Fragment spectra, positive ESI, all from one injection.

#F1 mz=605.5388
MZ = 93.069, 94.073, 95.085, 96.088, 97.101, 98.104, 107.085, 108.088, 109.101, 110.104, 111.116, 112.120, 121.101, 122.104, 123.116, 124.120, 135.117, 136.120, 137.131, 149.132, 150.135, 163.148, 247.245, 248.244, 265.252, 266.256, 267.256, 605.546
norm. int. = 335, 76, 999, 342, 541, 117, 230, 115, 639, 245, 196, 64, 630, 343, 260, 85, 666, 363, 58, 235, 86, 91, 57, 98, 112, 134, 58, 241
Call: Fragments with one fitting formula: 149.132 C11H17+, 135.117 C10H15+, 123.116 C9H15+, 121.101 C9H13+, 109.101 C8H13+, 97.101 C7H13+, 95.085 C7H11+, 93.069 C7H9+. Tentative formulas, best first: C41H69N2O+ (67% of fragment height). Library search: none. Elutes at 49.7 min.

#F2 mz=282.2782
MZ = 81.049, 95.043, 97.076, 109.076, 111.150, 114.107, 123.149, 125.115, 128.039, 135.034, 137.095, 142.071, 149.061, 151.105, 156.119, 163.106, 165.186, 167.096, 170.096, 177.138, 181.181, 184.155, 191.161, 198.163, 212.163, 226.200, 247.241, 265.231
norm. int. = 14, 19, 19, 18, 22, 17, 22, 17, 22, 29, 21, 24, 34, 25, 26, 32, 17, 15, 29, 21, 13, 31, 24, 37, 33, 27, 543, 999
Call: Precursor loses H2O + NH3 to 247.241. The ion is C18H36NO+. A better scan would help confirm this. Some main peaks are unassigned, so the spectrum may be mixed. Elutes at 52.4 min.

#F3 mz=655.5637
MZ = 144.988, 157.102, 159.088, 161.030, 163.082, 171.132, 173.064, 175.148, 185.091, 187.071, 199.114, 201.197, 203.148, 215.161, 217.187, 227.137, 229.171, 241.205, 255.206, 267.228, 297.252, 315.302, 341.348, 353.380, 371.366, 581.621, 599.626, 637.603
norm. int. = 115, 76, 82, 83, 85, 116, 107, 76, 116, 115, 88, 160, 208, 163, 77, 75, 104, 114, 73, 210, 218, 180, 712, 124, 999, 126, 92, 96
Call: Main product ions: 371.366 C27H47+, 175.148 C13H19+. Tentative composition C43H75O4+. Elutes at 52.5 min.

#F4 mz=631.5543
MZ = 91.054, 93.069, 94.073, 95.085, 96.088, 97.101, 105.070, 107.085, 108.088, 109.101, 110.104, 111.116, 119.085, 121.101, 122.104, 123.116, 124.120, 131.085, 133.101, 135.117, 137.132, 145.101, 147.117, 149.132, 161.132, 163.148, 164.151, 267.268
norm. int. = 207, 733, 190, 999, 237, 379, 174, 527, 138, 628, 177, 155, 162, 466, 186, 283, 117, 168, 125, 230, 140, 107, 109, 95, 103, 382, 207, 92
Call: Fragments with one fitting formula: 163.148 C12H19+, 123.116 C9H15+, 121.101 C9H13+, 109.101 C8H13+, 107.085 C8H11+, 97.101 C7H13+, 95.085 C7H11+, 93.069 C7H9+. Tentative formulas, best first: C43H71N2O+ (80% of fragment height). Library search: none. Elutes at 51.3 min.

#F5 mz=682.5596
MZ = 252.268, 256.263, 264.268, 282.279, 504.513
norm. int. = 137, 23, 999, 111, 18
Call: Peaks explained: 282.279 C18H36NO+, 264.268 C18H34N+, 252.268 C17H34N+. Likely the lipid HexCer 34:1;O2 (C40H77NO8, [M+H-H2O]+). (p = 0.81). Elutes at 52.3 min.

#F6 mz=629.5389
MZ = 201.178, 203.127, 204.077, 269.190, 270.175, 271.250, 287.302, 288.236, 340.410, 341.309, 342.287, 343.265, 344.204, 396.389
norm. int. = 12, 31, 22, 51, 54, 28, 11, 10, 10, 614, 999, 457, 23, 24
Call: Tentative composition C41H71O4+. What was isolated is the M+2 isotope of that ion. Elutes at 49.9 min.

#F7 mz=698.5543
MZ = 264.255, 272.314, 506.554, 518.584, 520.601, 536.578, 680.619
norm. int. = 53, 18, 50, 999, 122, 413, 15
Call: Reads as inorganic or metal-containing ion. (p = 0.80). Elutes at 51.0 min.

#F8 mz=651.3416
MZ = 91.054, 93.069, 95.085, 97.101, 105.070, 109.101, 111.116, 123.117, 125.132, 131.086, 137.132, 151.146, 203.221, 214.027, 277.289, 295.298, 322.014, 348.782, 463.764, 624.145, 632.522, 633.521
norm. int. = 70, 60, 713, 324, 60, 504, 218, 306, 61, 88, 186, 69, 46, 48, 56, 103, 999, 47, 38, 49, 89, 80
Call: Fragments with one fitting formula: 137.132 C10H17+, 131.086 C10H11+, 123.117 C9H15+, 111.116 C8H15+, 109.101 C8H13+, 97.101 C7H13+, 95.085 C7H11+, 91.054 C7H7+. No formula scored well. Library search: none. Elutes at 51.6 min.

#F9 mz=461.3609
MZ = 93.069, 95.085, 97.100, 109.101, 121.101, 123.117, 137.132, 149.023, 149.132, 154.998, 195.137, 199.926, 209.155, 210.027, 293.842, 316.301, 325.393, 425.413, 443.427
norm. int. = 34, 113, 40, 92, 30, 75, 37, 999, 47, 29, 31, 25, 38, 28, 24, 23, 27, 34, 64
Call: Peaks explained: 149.023 C8H5O3+, 109.101 C8H13+, 95.085 C7H11+. C29H49O4+; most likely C29H48O4 as [M+H]+. No structure assigned. (p = 0.88). Elutes at 52.2 min.
Structure candidates for C29H48O4 [M+H]+, most likely first: 1-O-decyl 2-O-undecyl benzene-1,2-dicarboxylate, CCCCCCCCCCCOC(=O)c1ccccc1C(=O)OCCCCCCCCCC (0.19); 2-henicosoxycarbonylbenzoic acid, CCCCCCCCCCCCCCCCCCCCCOC(=O)c1ccccc1C(=O)O (0.07); 1-O-decyl 2-O-(9-methyldecyl) benzene-1,2-dicarboxylate, CCCCCCCCCCOC(=O)c1ccccc1C(=O)OCCCCCCCCC(C)C (0.03); none of these (0.71)

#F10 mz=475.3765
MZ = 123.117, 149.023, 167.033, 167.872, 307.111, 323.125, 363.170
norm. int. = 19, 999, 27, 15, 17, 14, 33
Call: C30H51O4+; most likely C30H50O4 as [M+H]+. No structure assigned. Class: Benzene and substituted derivatives. (p = 0.96). Elutes at 50.5 min.
Structure candidates for C30H50O4 [M+H]+, most likely first: Diundecyl phthalate, CCCCCCCCCCCOC(=O)c1ccccc1C(=O)OCCCCCCCCCCC (0.30); bis(9-methyldecyl) benzene-1,2-dicarboxylate, CC(C)CCCCCCCCOC(=O)c1ccccc1C(=O)OCCCCCCCCC(C)C (0.11); 2-docosoxycarbonylbenzoic acid, CCCCCCCCCCCCCCCCCCCCCCOC(=O)c1ccccc1C(=O)O (0.08); 1-O-decyl 2-O-dodecyl benzene-1,2-dicarboxylate, CCCCCCCCCCCCOC(=O)c1ccccc1C(=O)OCCCCCCCCCC (0.05); diundecan-2-yl benzene-1,2-dicarboxylate, CCCCCCCCCC(C)OC(=O)c1ccccc1C(=O)OC(C)CCCCCCCCC (0.04); none of these (0.42)

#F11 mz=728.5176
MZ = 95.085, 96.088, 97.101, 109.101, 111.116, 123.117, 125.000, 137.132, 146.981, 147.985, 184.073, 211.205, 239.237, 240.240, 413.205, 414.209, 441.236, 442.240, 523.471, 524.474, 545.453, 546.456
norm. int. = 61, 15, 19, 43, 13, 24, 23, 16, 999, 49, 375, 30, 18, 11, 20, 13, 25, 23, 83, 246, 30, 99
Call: Assigned ions: 146.981 C2H5NaO4P+, 95.085 C7H11+. C38H76NNaO8P+; most likely C38H76NO8P as [M+Na]+. No structure assigned. Class: Glycerophospholipids. (p = 0.84). Elutes at 51.7 min.

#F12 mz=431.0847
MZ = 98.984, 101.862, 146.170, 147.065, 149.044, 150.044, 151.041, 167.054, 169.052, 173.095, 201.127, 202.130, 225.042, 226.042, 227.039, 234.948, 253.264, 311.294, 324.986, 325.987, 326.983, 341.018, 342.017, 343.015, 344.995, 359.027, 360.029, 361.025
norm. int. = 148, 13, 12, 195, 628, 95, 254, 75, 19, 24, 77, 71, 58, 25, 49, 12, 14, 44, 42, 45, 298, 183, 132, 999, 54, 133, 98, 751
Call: Reads as metal adduct ion. (p = 0.54). Elutes at 50.4 min.

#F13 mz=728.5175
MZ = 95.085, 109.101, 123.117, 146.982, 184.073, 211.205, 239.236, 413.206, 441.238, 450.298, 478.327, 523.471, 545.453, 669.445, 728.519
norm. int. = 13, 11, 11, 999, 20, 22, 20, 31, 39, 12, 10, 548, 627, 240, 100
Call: Precursor loses C3H9N to 669.445. Peaks explained: 669.445 C35H67NaO8P+, 523.471 C33H63O4+, 146.982 C2H5NaO4P+. C38H76NNaO8P+; most likely C38H76NO8P as [M+Na]+. No structure assigned. Class: Glycerophospholipids. (p = 0.90). Elutes at 51.8 min.

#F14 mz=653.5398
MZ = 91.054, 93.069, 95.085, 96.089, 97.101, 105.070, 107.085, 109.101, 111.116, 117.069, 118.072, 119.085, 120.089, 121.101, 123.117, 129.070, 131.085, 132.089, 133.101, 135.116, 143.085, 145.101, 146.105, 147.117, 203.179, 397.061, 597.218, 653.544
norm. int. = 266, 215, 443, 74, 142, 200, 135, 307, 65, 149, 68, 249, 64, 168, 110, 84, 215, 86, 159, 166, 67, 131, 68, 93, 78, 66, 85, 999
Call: Fragments with one fitting formula: 131.085 C10H11+, 121.101 C9H13+, 119.085 C9H11+, 109.101 C8H13+, 105.070 C8H9+, 95.085 C7H11+, 93.069 C7H9+, 91.054 C7H7+. Tentative formulas, best first: C43H74O2P+ (93% of fragment height). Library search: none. Elutes at 49.4 min.

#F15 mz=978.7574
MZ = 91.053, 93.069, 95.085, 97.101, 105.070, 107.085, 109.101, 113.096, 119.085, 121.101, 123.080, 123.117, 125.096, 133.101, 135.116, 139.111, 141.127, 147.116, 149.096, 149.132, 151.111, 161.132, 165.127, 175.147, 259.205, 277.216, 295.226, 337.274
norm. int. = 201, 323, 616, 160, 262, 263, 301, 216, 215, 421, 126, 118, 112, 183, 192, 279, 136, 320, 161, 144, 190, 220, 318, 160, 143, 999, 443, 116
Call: Fragment formulas: 295.226 C18H31O3+, 277.216 C18H29O2+, 121.101 C9H13+, 95.085 C7H11+. C57H104NO11+; most likely C57H100O11 as [M+NH4]+. No structure assigned. Class: Glycerolipids. (p = 0.76). Elutes at 49.5 min.

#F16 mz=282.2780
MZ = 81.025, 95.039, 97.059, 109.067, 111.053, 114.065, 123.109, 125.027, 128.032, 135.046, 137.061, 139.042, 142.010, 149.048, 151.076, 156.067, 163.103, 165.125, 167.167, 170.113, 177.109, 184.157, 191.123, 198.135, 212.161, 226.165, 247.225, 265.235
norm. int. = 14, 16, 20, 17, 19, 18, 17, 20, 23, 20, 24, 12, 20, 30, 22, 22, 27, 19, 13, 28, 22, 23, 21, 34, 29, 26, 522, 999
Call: The ion is C18H36NO+. A better scan would help confirm this. Some main peaks are unassigned, so the spectrum may be mixed. Elutes at 51.3 min.

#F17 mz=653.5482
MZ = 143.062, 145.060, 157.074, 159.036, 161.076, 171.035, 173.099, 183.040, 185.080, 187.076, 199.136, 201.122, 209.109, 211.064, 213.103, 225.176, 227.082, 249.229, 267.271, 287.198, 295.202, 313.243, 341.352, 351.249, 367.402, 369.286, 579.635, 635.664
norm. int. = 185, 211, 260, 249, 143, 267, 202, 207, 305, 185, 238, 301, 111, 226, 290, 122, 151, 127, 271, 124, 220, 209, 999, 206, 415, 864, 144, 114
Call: The ion is C43H73O4+. A better scan would help confirm this. Elutes at 50.4 min.

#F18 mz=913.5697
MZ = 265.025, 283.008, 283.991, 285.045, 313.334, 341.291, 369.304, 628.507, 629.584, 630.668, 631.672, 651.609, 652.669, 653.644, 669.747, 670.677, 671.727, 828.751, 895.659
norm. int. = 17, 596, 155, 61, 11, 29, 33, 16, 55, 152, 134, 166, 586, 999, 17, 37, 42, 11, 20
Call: C47H87NaO13P+; most likely C47H87O13P as [M+Na]+. No structure assigned. A better scan would help confirm this. (p = 0.73). Elutes at 51.8 min.

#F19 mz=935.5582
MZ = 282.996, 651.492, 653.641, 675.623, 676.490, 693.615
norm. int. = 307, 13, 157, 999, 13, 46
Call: The ion is C49H85NaO13P+. A better scan would help confirm this. Elutes at 50.5 min.

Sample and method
Species: Homo sapiens
Mass spectrometer: LTQ Orbitrap Velos
Material: Calu-3 2B4 cells
Treatment: MERS-CoV expressing RFP infection
Method: lipidomics, positive mode
Time: 24 hours
Dataset: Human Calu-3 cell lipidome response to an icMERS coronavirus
